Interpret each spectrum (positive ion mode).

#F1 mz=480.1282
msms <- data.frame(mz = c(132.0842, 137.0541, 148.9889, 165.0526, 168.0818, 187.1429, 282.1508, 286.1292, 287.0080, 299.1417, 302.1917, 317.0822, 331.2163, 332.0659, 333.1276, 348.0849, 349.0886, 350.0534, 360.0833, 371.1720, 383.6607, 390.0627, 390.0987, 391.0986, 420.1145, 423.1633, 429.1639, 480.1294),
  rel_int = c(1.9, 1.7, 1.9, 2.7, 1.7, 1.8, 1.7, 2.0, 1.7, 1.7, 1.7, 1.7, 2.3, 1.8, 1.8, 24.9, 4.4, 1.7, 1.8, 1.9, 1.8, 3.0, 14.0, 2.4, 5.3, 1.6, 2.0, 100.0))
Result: Tentative composition C25H22NO9+. This scan alone may not settle the call. RT = 215 s

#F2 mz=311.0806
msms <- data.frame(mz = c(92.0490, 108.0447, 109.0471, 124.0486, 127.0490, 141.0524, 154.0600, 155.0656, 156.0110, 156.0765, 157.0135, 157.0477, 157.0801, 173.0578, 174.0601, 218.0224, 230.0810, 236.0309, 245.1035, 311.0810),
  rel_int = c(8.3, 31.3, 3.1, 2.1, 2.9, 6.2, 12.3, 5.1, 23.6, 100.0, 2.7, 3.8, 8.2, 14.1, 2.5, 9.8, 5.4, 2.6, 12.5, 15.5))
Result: [M+H]+ of C12H14N4O4S, probably Sulfadimethoxine, COc1cc(NS(=O)(=O)c2ccc(N)cc2)nc(OC)n1. Class: Benzene and substituted derivatives. RT = 229 s.
Fragment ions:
  92.0490 C6H6N+ from *c1ccc(N)cc1
  108.0447 C6H6NO+
  154.0600 C6H8N3O2+ from *Nc1cc(OC)nc(OC)n1
  156.0110 C6H6NO2S+ from *S(=O)(=O)c1ccc(N)cc1
  156.0765 C6H10N3O2+ from *Nc1cc(OC)nc(OC)n1
  173.0578 C9H7N3O+•
  218.0224 C6H8N3O4S+ from *S(=O)(=O)Nc1cc(OC)nc(OC)n1
  245.1035 C12H13N4O2+
  311.0810 C12H15N4O4S+ precursor
Candidates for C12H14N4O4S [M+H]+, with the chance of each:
  Sulfadimethoxine, COc1cc(NS(=O)(=O)c2ccc(N)cc2)nc(OC)n1, p=78%
  sulphamoprine, COc1cc(OC)nc(NS(=O)(=O)c2ccc(N)cc2)n1, p=9%
  Sulfadoxine, COc1ncnc(NS(=O)(=O)c2ccc(N)cc2)c1OC, p=5%
  not listed, p=8%

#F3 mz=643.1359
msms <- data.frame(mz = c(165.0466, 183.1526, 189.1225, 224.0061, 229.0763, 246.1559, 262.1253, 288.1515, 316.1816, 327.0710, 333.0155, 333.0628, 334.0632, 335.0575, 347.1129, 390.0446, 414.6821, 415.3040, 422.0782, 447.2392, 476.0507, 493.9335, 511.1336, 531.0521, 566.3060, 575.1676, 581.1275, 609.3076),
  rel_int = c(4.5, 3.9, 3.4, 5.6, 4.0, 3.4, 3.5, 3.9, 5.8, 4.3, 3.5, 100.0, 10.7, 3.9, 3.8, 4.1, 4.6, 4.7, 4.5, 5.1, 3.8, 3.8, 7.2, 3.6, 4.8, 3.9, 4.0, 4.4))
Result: Tentative composition C24H28N8NaO8S2+. This scan alone may not settle the call. RT = 231 s

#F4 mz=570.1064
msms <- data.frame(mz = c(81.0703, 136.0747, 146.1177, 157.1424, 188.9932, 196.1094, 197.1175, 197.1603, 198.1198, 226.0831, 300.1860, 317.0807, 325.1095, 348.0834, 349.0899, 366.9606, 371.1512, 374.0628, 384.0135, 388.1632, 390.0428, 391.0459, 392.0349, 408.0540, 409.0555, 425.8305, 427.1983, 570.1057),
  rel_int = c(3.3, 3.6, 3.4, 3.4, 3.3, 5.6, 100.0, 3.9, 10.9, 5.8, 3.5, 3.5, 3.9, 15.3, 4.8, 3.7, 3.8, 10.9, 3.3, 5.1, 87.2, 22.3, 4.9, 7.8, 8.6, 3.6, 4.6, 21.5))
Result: Tentative composition C27H24NO11S+. This scan alone may not settle the call. RT = 233 s

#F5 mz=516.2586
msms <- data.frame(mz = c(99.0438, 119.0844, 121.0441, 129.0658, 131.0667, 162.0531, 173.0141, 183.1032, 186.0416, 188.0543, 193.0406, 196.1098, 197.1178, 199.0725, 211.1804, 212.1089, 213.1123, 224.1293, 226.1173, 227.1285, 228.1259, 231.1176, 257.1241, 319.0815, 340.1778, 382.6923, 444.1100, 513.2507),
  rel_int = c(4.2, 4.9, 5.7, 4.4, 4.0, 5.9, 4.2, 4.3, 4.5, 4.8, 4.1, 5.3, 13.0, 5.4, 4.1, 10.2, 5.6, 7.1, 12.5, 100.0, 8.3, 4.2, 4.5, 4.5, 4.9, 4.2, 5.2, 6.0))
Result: Tentative composition C28H38NO8+. This scan alone may not settle the call. RT = 243 s

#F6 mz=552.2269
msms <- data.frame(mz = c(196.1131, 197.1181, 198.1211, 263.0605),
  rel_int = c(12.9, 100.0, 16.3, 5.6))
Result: Tentative composition C23H38NO14+. This scan alone may not settle the call. RT = 245 s

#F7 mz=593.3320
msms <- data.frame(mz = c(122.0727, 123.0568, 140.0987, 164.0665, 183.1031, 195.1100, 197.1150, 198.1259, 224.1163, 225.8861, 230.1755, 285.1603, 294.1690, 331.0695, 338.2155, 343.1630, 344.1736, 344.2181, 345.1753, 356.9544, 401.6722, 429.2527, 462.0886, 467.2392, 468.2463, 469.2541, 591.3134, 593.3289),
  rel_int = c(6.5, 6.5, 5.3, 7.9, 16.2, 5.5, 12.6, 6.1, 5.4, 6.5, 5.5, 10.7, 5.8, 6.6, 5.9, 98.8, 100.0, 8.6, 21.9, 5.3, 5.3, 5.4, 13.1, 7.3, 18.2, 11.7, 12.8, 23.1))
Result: Composition C33H45N4O6+; not identified further. This scan alone may not settle the call. RT = 249 s

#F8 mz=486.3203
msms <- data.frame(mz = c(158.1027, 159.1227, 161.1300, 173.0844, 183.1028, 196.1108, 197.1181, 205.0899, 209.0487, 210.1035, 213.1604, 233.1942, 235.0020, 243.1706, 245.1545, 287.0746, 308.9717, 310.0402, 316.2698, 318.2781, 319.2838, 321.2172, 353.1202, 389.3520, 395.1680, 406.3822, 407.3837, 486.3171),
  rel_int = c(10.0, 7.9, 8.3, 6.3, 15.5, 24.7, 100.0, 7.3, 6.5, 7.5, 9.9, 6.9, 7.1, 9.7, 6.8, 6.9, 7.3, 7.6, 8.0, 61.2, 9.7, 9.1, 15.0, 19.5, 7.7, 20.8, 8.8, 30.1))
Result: Composition C29H44NO5+; not identified further. This scan alone may not settle the call. RT = 264 s

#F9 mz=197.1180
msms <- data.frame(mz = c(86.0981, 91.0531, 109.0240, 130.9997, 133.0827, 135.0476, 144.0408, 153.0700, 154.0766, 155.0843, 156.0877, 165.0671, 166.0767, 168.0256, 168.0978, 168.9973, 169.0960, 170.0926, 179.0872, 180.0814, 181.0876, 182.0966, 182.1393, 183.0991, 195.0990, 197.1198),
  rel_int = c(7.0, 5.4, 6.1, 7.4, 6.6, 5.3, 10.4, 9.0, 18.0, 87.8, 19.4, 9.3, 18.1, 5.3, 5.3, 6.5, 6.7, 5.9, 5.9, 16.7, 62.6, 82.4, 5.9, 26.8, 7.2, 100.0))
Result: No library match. Formula: undetermined. Neutral losses: CH5N to 166.0767. RT = 268 s

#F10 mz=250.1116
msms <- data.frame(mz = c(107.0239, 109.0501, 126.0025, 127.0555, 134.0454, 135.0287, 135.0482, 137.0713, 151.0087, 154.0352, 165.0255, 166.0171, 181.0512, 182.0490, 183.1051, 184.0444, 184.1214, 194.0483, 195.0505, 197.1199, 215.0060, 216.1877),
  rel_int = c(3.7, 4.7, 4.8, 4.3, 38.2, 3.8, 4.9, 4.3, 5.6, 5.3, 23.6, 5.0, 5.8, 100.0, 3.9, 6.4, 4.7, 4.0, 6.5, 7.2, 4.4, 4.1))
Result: Ion C11H16N5S+, likely [M+H]+ of C11H15N5S; structure open. This scan alone may not settle the call. RT = 269 s.
Fragment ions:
  109.0501 C4H5N4+
  134.0454 C5H4N5+
  166.0171 C5H4N5S+
  182.0490 C6H8N5S+
Candidates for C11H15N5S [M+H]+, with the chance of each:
  N-(3-methylbut-2-enyl)-2-methylsulfanyl-7H-purin-6-amine, CSc1nc(NCC=C(C)C)c2[nH]cnc2n1, p=13%
  not listed, p=87%

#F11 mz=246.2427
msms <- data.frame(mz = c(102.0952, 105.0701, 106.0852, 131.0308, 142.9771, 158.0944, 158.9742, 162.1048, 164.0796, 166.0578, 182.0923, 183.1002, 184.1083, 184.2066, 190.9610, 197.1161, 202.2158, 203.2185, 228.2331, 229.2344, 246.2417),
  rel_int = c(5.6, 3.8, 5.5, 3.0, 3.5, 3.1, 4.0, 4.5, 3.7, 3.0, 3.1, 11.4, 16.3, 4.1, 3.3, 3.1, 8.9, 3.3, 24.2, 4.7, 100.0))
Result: Composition C14H32NO2+; not identified further. RT = 270 s

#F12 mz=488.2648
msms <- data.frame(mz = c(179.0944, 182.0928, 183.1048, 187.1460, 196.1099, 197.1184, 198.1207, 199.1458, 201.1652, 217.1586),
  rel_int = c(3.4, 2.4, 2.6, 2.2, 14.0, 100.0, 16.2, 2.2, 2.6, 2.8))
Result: Tentative composition C27H38NO7+. This scan alone may not settle the call. RT = 279 s

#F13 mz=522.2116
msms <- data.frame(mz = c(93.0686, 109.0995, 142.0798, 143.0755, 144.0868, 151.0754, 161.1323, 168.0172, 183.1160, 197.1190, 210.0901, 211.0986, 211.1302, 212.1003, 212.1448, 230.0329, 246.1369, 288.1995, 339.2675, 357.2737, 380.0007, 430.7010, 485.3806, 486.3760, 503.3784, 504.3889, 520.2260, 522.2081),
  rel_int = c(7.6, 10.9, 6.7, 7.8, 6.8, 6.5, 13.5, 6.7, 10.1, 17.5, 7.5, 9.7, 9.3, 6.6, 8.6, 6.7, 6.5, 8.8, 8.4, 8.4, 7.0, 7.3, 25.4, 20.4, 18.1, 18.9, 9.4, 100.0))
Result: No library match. Formula: undetermined. By mass alone: 161.1323 C12H17+, 151.0754 C9H11O2+. RT = 286 s

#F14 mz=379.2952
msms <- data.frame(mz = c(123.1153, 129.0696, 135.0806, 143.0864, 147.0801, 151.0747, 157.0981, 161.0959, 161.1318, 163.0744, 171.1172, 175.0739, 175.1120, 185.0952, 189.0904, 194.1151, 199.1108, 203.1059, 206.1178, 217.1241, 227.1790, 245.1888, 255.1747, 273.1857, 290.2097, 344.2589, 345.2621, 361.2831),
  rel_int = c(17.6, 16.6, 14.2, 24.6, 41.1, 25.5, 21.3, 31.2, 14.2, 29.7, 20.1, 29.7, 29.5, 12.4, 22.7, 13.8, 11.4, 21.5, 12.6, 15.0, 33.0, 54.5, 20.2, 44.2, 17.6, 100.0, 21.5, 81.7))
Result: Tentative composition C22H39N2O3+. RT = 290 s.
Fragment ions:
  129.0696 C10H9+
  135.0806 C9H11O+
  147.0801 C10H11O+
  151.0747 C9H11O2+
  161.0959 C11H13O+
  161.1318 C12H17+
  163.0744 C10H11O2+
  171.1172 C13H15+
  175.1120 C12H15O+
  185.0952 C13H13O+
  189.0904 C12H13O2+
  199.1108 C14H15O+
  203.1059 C13H15O2+
  206.1178 C12H16NO2+
  245.1888 C17H25O+
  344.2589 C22H34NO2+

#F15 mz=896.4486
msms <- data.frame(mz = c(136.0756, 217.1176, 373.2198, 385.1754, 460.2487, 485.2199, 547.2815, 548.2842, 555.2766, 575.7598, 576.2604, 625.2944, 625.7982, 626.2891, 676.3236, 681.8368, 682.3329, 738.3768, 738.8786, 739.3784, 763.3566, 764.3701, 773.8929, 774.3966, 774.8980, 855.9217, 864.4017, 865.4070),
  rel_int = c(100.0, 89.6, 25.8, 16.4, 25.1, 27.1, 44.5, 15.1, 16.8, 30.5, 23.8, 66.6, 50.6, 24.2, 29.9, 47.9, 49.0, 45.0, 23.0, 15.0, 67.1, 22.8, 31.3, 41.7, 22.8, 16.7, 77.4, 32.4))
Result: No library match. Formula: undetermined. By mass alone: 136.0756 C8H10NO+. Possible markers: 136.0756 (tyrosine immonium). RT = 294 s

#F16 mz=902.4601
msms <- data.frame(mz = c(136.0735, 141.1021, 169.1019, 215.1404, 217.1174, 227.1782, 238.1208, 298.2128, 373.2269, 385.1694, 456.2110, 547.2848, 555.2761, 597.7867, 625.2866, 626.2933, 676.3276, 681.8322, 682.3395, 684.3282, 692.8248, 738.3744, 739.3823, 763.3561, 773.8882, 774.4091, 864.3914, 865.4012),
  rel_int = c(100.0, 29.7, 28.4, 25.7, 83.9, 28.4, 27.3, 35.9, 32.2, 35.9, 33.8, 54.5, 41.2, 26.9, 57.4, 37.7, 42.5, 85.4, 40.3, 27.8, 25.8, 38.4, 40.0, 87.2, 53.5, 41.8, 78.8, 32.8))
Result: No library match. Formula: undetermined. By mass alone: 141.1021 C7H13N2O+. RT = 294 s

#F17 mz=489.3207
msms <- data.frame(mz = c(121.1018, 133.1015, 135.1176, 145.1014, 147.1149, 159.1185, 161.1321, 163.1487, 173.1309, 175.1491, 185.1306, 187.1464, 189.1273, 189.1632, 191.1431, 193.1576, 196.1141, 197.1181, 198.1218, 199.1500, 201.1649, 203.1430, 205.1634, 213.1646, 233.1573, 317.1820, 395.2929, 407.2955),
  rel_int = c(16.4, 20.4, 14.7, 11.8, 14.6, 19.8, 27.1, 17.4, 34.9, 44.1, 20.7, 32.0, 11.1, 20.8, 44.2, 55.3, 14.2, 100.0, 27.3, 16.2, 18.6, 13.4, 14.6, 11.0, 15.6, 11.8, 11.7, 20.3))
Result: Composition C29H45O6+; not identified further. This scan alone may not settle the call. RT = 301 s

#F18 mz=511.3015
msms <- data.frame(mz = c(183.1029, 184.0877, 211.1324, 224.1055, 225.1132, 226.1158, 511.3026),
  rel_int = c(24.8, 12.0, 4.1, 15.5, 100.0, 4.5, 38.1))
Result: Tentative composition C29H44NaO6+. This scan alone may not settle the call. RT = 301 s

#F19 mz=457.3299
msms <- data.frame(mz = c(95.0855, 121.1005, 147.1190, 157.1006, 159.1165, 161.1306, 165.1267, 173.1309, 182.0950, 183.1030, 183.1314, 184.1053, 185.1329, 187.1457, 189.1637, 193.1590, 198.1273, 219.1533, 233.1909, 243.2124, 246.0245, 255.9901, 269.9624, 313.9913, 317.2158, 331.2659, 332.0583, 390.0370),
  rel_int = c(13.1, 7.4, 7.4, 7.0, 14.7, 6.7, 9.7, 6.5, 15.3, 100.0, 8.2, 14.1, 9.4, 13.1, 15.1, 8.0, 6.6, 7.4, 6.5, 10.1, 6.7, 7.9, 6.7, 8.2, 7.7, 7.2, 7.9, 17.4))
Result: Tentative composition C29H45O4+. This scan alone may not settle the call. RT = 304 s

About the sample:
Source: Mus musculus
Acquired on: impact
Sample metadata: health: healthy; extract: methanol-water (1:1); method: C18 RP-UHPLC, Bruker Maxis Impact, positive ESI; material: caecum tissue
Title: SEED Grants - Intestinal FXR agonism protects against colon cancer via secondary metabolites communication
